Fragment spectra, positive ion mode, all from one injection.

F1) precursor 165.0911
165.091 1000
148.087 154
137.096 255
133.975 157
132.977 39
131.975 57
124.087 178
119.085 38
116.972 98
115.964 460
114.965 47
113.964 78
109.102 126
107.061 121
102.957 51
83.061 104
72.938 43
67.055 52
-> Ion formula probably C10H13O2+. It comes off at 7.6 min.

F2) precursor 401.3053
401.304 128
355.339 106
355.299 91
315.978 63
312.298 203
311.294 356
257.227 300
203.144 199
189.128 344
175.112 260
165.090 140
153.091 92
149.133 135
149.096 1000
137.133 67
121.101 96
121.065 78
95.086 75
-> Likely formula C26H40O3 ([M+H]+, ion C26H41O3+). Confidence 0.71. It comes off at 7.6 min.
Peaks: 95.086: C7H11+; 121.065: C8H9O+; 121.101: C9H13+; 137.133: C10H17+; 149.096: C10H13O+; 149.133: C11H17+; 153.091: C9H13O2+; 165.090: C10H13O2+; 175.112: C12H15O+; 189.128: C13H17O+; 203.144: C14H19O+; 257.227: C19H29+; 355.299: C25H39O+; 401.304: C26H41O3+ precursor

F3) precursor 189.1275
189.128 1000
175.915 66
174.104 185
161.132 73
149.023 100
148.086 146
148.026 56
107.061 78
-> Ion formula C13H17O+; adduct and structure open. This scan alone may not settle the call. It comes off at 7.7 min.

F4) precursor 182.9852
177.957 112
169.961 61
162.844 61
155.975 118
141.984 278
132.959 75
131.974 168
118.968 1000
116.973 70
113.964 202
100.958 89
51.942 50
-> Reads as inorganic or metal-containing ion. Confidence 0.80. It comes off at 7.7 min.

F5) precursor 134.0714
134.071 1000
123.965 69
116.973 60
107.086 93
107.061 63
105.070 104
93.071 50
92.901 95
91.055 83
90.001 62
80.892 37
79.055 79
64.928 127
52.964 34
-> Likely formula C7H7N3 ([M+H]+, ion C7H8N3+). It comes off at 7.9 min.

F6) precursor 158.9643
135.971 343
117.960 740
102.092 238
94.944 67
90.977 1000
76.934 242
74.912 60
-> Reads as inorganic or metal-containing ion. Confidence 0.80. It comes off at 7.9 min.

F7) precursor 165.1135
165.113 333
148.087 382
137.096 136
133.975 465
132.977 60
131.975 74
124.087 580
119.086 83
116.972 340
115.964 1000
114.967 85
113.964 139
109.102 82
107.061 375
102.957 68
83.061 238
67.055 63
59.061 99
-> Ion formula probably C8H13N4+. It comes off at 8.0 min.

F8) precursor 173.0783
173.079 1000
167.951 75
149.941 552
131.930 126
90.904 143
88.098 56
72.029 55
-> Ion formula probably C6H14NaO4+. It comes off at 8.0 min.

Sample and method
Organism: Rattus norvegicus
Instrument: Q Exactive
Study design: Male Sprague Dawley rats were fed a control diet or a prebiotic diet (galactooligosaccharides and polydextrose) and fecal and plasma metabolomes were profiled by untargeted LC-MS/MS. Some animals were also subjected to sleep deprivation or social defeat stress. Samples were taken over several time points, alongside environmental samples, blanks and standards.
Sample: method: C18 reverse phase, positive mode, Q Exactive; extract: methanol-water methanol-water (1:1); sleep: ad libitum; treatment: prebiotic diet (GOS and polydextrose); latitude and longitude as deposited: 42.06 N, 87.67 W; strain: Sprague Dawley; material: feces; time: time point 3
Title: ONR Primary - Stool and Plasma
